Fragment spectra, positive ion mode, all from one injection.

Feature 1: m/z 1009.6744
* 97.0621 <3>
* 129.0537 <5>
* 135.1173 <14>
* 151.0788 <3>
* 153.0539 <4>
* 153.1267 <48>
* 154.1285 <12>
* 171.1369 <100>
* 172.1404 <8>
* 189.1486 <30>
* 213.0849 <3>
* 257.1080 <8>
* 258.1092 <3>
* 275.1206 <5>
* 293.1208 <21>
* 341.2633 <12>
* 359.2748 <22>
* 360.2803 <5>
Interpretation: [2M+H]+ of C26H48O9; a weak lead is Rha-C10-C10, CCCCCCCC(CC(=O)O)OC(=O)CC(CCCCCCC)OC1OC(C)C(O)C(O)C1O or something close to it. Class: Fatty Acyls. Another ion of the same compound would help confirm this. (p = 0.69). Observed at 324 s.
Peak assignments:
293.1208 C12H21O8+
189.1486 C10H21O3+
171.1369 C10H19O2+
153.1267 C10H17O+
153.0539 C8H9O3+
135.1173 C10H15+
129.0537 C6H9O3+

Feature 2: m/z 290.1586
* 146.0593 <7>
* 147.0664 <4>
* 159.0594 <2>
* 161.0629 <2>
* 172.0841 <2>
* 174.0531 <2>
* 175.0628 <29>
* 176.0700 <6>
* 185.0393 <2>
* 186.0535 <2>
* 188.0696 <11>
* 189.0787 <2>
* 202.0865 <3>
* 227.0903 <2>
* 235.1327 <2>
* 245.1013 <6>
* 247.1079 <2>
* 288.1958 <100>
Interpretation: Best ion formula, uncertain: C14H20N5O2+. Some main peaks are unassigned, so the spectrum may be mixed. Observed at 325 s.

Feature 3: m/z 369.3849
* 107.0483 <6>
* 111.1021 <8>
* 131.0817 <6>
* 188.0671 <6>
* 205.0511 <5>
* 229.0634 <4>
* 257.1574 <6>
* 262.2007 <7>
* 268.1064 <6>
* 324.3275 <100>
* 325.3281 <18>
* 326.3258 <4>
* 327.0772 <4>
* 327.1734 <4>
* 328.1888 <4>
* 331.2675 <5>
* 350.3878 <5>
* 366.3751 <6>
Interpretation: Likely Stearamidopropyl dimethylamine, CCCCCCCCCCCCCCCCCC(=O)NCCCN(C)C or a close isomer (C23H48N2O, [M+H]+). A better scan would help confirm this. (p = 0.72). Observed at 327 s.
Peak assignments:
324.3275 C21H42NO+ (loss of C2H7N)
Possible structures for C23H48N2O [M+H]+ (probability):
Stearamidopropyl dimethylamine, CCCCCCCCCCCCCCCCCC(=O)NCCCN(C)C, p=0.72
other, p=0.28

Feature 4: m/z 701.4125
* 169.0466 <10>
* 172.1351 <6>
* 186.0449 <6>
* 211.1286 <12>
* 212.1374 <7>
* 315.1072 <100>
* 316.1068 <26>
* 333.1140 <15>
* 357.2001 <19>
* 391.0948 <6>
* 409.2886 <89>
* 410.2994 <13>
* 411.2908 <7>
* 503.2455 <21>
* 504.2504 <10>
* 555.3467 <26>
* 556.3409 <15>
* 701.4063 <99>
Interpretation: Likely formula C34H62O13 ([M+Na]+, ion C34H62NaO13+). Class: Fatty Acyls. (p = 0.92). Observed at 330 s.
Peak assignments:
701.4063 C34H62NaO13+ precursor
555.3467 C28H52NaO9+ (loss of C6H10O4)
409.2886 C22H42NaO5+
211.1286 C10H20NaO3+
169.0466 C6H10NaO4+
Possible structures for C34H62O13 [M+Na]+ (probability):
CCCCCCCCCC(CC(=O)O)OC(=O)CC(CCCCCCC)OC1OC(C)C(O)C(O)C1OC1OC(C)C(O)C(O)C1O, p=0.30
other, p=0.70

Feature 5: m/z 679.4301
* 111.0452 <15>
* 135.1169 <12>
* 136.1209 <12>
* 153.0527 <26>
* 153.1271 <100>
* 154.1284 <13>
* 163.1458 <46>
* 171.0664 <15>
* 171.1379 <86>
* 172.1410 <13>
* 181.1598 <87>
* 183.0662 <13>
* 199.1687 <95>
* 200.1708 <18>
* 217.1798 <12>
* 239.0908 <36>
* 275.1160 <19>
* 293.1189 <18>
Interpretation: [M+H]+ of C34H62O13; a weak lead is CCCCCCCCCC(CC(=O)OC(CCCCCCC)CC(=O)O)OC1OC(C)C(O)C(O)C1OC1OC(C)C(O)C(O)C1O or something close to it. Class: Fatty Acyls. (p = 0.52). Observed at 330 s.
Peak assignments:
293.1189 C19H17O3+
239.0908 C12H15O5+
217.1798 C12H25O3+
199.1687 C12H23O2+
183.0662 C9H11O4+
181.1598 C12H21O+
171.1379 C10H19O2+
171.0664 C8H11O4+
153.1271 C10H17O+
135.1169 C10H15+
111.0452 C6H7O2+
Possible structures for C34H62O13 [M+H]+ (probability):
CCCCCCCCCC(CC(=O)OC(CCCCCCC)CC(=O)O)OC1OC(C)C(O)C(O)C1OC1OC(C)C(O)C(O)C1O, p=0.18
CCCCCCCCCC(CC(=O)O)OC(=O)CC(CCCCCCC)OC1OC(C)C(O)C(O)C1OC1OC(C)C(O)C(O)C1O, p=0.14
other, p=0.68

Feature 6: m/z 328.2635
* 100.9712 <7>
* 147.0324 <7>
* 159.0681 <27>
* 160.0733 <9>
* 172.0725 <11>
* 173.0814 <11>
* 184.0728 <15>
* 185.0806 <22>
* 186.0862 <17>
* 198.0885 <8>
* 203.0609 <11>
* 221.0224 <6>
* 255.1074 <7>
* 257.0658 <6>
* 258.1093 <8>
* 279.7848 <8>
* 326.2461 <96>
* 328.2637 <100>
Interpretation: Best ion formula, uncertain: C22H34NO+. Observed at 335 s.

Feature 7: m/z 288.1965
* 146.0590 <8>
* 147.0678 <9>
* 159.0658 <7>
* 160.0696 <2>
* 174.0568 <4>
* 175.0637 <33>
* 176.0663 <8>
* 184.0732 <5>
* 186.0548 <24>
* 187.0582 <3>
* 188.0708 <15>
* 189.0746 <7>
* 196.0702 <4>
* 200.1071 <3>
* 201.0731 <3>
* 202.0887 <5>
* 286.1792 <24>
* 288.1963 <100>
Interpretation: Ion formula C18H26NO2+; adduct and structure open. Observed at 338 s.

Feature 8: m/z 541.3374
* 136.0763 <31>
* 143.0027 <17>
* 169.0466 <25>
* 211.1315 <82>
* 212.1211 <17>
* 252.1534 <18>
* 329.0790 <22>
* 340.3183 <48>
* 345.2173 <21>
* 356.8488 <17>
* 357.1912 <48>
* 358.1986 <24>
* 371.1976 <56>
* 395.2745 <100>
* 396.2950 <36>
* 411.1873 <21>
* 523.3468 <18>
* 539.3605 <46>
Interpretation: Ion formula C27H50NaO9+; adduct and structure open. A better scan would help confirm this. Observed at 339 s.

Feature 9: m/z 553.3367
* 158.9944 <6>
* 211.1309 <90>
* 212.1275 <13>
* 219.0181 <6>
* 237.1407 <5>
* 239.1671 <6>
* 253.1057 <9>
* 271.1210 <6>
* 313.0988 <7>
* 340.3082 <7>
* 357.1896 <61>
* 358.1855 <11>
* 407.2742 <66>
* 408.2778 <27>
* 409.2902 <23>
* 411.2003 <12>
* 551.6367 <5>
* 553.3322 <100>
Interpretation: Likely formula C28H50O9 ([M+Na]+, ion C28H50NaO9+). A better scan would help confirm this. (p = 0.91). Observed at 340 s.
Peak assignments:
553.3322 C28H50NaO9+ precursor
411.2003 C19H32NaO8+ (loss of C9H18O)
407.2742 C22H40NaO5+ (loss of C6H10O4)
Possible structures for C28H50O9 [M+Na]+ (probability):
CCCCCCC=CCC(CC(=O)OC(CCCCCCC)CC(=O)O)OC1OC(C)C(O)C(O)C1O, p=0.18
CCCCCCCC=CC(CC(=O)O)OC(=O)CC(CCCCCCC)OC1OC(C)C(O)C(O)C1O (in silico), p=0.06
other, p=0.76

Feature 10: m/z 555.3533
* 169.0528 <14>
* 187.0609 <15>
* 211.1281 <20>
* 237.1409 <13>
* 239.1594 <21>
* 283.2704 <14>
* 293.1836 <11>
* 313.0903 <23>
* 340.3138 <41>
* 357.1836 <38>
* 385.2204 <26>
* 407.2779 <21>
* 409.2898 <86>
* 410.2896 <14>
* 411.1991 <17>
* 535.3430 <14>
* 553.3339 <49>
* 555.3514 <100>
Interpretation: Likely formula C28H52O9 ([M+Na]+, ion C28H52NaO9+). A better scan would help confirm this. (p = 0.76). Observed at 345 s.
Peak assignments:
555.3514 C28H52NaO9+ precursor
411.1991 C19H32NaO8+ (loss of C9H20O)
409.2898 C22H42NaO5+ (loss of C6H10O4)
407.2779 C22H40NaO5+ (loss of C6H12O4)
313.0903 C12H18NaO8+
239.1594 C12H24NaO3+
211.1281 C10H20NaO3+
187.0609 C8H11O5+
Possible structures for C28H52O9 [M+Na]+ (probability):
CCCCCCCCCC(CC(=O)O)OC(=O)CC(CCCCCCC)OC1OC(C)C(O)C(O)C1O, p=0.30
CCCCCCCCCC(CC(=O)OC(CCCCCCC)CC(=O)O)OC1OC(C)C(O)C(O)C1O, p=0.10
other, p=0.60

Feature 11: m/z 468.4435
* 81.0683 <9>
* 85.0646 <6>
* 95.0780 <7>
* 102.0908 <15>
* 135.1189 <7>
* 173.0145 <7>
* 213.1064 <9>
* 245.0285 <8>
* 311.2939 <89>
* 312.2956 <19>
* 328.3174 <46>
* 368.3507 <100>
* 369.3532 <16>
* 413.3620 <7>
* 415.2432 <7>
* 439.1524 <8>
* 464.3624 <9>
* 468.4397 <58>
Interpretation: [M+H]+ of C29H57NO3; a weak lead is CCCCCCCCCCCCCCCCCC(=O)OCCN1C(C)(C)CC(O)CC1(C)C or something close to it. Class: Fatty Acyls. (p = 0.58). Observed at 345 s.
Peak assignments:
468.4397 C29H58NO3+ precursor
368.3507 C23H46NO2+ (loss of C6H12O)
328.3174 C20H42NO2+ (loss of C9H16O)
311.2939 C20H39O2+ (loss of C9H19NO)
102.0908 C5H12NO+
85.0646 C5H9O+
81.0683 C6H9+
Possible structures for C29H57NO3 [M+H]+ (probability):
CCCCCCCCCCCCCCCCCC(=O)OCCN1C(C)(C)CC(O)CC1(C)C, p=0.58
other, p=0.42

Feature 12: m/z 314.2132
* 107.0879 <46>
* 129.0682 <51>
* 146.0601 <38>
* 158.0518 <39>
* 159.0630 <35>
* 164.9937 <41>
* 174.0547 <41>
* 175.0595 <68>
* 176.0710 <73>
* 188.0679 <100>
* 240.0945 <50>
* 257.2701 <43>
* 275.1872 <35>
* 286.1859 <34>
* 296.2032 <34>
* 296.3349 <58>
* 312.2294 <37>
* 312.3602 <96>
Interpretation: Best ion formula, uncertain: C20H28NO2+. A better scan would help confirm this. Observed at 349 s.

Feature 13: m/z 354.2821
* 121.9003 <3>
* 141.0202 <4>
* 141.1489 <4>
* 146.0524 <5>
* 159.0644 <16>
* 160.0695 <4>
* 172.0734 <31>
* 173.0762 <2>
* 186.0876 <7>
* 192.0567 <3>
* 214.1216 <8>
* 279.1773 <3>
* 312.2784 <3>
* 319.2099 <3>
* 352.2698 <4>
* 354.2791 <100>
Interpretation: Best ion formula, uncertain: C24H36NO+. A better scan would help confirm this. Observed at 349 s.

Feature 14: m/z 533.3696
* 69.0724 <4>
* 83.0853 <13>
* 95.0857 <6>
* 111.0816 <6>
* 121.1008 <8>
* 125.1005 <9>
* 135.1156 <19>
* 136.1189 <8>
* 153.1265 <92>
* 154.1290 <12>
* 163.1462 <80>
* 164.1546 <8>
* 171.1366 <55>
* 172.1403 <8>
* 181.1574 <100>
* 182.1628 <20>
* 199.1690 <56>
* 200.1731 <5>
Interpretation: [M+H]+ of C28H52O9; a weak lead is CCCCCCCCCC(CC(=O)OC(CCCCCCC)CC(=O)O)OC1OC(C)C(O)C(O)C1O or something close to it. Class: Fatty Acyls. (p = 0.52). Observed at 355 s.
Peak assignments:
199.1690 C12H23O2+
181.1574 C12H21O+
171.1366 C10H19O2+
163.1462 C12H19+
153.1265 C10H17O+
135.1156 C10H15+
121.1008 C9H13+
111.0816 C7H11O+
95.0857 C7H11+
83.0853 C6H11+
Possible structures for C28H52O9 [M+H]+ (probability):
CCCCCCCCCC(CC(=O)OC(CCCCCCC)CC(=O)O)OC1OC(C)C(O)C(O)C1O, p=0.26
CCCCCCCCCC(CC(=O)O)OC(=O)CC(CCCCCCC)OC1OC(C)C(O)C(O)C1O, p=0.18
other, p=0.56

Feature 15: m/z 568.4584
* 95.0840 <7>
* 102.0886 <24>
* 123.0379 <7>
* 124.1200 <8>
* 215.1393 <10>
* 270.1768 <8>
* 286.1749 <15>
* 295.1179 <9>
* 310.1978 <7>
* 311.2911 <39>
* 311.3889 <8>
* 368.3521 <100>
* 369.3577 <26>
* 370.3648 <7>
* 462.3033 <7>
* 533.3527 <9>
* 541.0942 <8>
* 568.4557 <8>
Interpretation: Likely formula C33H61NO6 ([M+H]+, ion C33H62NO6+). A better scan would help confirm this. (p = 0.82). Observed at 361 s.
Peak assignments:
568.4557 C33H62NO6+ precursor
370.3648 C23H48NO2+ (loss of C10H14O4)
368.3521 C23H46NO2+
311.2911 C20H39O2+
310.1978 C17H28NO4+
95.0840 C7H11+
Possible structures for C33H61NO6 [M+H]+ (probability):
CCCCCCCCCCCCCCCCCC(=O)OCCN1C(C)(C)CC(OC(=O)CCC(=O)O)CC1(C)C (in silico), p=0.18
other, p=0.82

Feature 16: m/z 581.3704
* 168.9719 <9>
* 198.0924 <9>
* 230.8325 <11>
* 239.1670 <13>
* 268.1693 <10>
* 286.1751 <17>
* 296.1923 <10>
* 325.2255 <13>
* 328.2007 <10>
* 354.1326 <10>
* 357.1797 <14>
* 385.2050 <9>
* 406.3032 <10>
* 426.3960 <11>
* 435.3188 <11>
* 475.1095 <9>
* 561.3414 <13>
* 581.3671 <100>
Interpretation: Ion formula C30H54NaO9+; adduct and structure open. A better scan would help confirm this. Observed at 366 s.

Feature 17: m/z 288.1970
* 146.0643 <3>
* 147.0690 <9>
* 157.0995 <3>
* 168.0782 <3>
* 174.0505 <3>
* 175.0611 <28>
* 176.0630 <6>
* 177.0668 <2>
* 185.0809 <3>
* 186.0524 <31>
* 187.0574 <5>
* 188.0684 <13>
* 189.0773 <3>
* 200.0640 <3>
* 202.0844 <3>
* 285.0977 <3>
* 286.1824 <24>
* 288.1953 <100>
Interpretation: Ion formula C18H26NO2+; adduct and structure open. Observed at 369 s.

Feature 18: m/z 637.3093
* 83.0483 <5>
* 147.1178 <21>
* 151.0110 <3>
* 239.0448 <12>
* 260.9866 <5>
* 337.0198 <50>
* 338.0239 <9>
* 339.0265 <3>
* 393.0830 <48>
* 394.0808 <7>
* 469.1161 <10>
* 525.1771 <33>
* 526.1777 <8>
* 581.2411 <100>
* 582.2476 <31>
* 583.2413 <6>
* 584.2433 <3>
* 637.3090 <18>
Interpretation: Best ion formula, uncertain: C33H51O8P2+. (p = 0.58). Observed at 382 s.
Peak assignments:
637.3090 C33H51O8P2+ precursor
581.2411 C29H43O8P2+ (loss of C4H8)
525.1771 C25H35O8P2+ (loss of C8H16)
469.1161 C21H27O8P2+ (loss of C12H24)
393.0830 C15H23O8P2+
260.9866 C12H7O3P2+
147.1178 C11H15+
83.0483 C5H7O+
Possible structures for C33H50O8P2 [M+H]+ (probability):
CC(C)(C)c1ccc(OP2(=O)OCC3(CO2)COP(=O)(Oc2ccc(C(C)(C)C)cc2C(C)(C)C)OC3)c(C(C)(C)C)c1, p=0.47
other, p=0.53

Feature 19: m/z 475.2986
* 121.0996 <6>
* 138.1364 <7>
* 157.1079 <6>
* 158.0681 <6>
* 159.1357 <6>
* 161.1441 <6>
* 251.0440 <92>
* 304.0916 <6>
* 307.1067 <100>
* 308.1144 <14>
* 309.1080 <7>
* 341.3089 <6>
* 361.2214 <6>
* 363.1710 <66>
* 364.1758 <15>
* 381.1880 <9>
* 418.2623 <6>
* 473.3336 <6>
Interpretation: Tentatively bis(2,4-ditert-butylphenyl) hydrogen phosphate, CC(C)(C)c1ccc(OP(=O)(O)Oc2ccc(C(C)(C)C)cc2C(C)(C)C)c(C(C)(C)C)c1 (C28H43O4P, [M+H]+). Class: Organic phosphoric acids and derivatives. (p = 0.66). Observed at 386 s.
Peak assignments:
363.1710 C20H28O4P+ (loss of C8H16)
307.1067 C16H20O4P+ (loss of C12H24)
251.0440 C12H12O4P+
121.0996 C9H13+
Possible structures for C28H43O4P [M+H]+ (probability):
bis(2,4-ditert-butylphenyl) hydrogen phosphate, CC(C)(C)c1ccc(OP(=O)(O)Oc2ccc(C(C)(C)C)cc2C(C)(C)C)c(C(C)(C)C)c1, p=0.66
other, p=0.34

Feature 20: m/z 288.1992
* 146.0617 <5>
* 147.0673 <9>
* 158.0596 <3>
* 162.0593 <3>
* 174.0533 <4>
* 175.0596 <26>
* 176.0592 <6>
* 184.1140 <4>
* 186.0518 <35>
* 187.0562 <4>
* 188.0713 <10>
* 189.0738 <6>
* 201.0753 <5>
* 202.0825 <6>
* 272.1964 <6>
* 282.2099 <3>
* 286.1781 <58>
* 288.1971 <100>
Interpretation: Probably not a sample metabolite as such: calcium adduct ion, CaC17H30N+. (p = 0.56). Observed at 390 s.

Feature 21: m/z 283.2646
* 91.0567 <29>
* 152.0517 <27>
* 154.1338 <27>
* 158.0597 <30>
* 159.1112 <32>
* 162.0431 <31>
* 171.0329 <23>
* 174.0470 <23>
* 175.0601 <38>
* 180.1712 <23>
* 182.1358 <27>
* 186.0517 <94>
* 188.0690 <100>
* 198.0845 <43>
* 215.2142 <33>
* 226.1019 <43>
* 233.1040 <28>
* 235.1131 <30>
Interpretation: Best ion formula, uncertain: C18H35O2+. A better scan would help confirm this. Some main peaks are unassigned, so the spectrum may be mixed. Observed at 393 s.

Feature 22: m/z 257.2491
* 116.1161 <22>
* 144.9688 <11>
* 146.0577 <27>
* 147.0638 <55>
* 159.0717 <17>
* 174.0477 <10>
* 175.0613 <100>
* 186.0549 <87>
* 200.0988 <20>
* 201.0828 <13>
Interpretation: Best ion formula, uncertain: C16H33O2+. A better scan would help confirm this. Some main peaks are unassigned, so the spectrum may be mixed. Observed at 394 s.

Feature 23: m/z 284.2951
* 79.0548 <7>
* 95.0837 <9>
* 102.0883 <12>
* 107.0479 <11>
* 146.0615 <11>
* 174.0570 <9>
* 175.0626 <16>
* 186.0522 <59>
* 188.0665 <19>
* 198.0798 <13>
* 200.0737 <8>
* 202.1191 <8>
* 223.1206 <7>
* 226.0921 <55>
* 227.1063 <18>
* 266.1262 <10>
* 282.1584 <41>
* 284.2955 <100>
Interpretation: Best ion formula, uncertain: C18H38NO+. A better scan would help confirm this. Some main peaks are unassigned, so the spectrum may be mixed. Observed at 399 s.

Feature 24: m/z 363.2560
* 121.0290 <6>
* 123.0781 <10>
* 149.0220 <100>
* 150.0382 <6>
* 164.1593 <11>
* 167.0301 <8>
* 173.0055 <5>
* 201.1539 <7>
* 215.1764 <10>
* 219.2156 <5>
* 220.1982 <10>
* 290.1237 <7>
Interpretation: [M+H]+ of C22H34O4; a weak lead is Diheptyl phthalate, CCCCCCCOC(=O)c1ccccc1C(=O)OCCCCCCC or something close to it. Class: Benzene and substituted derivatives. (p = 0.60). Observed at 405 s.
Peak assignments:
149.0220 C8H5O3+
121.0290 C7H5O2+
Possible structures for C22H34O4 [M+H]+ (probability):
Diheptyl phthalate, CCCCCCCOC(=O)c1ccccc1C(=O)OCCCCCCC, p=0.22
1-O-hexyl 2-O-octan-4-yl benzene-1,2-dicarboxylate, CCCCCCOC(=O)c1ccccc1C(=O)OC(CCC)CCCC, p=0.03
Diisoheptyl phthalate, CC(C)CCCCOC(=O)c1ccccc1C(=O)OCCCCC(C)C, p=0.03
other, p=0.72

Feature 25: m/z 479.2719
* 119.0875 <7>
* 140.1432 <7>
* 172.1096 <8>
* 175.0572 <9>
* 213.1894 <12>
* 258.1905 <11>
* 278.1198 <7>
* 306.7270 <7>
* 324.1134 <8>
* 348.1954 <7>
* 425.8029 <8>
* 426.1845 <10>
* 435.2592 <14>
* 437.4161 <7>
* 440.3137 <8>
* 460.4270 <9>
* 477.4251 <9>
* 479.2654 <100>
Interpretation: Best ion formula, uncertain: C28H41NaO3P+. Another ion of the same compound would help confirm this. Observed at 405 s.

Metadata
Organism or sample type: Pseudomonas aeruginosa
Acquired on: microTOF LC
Run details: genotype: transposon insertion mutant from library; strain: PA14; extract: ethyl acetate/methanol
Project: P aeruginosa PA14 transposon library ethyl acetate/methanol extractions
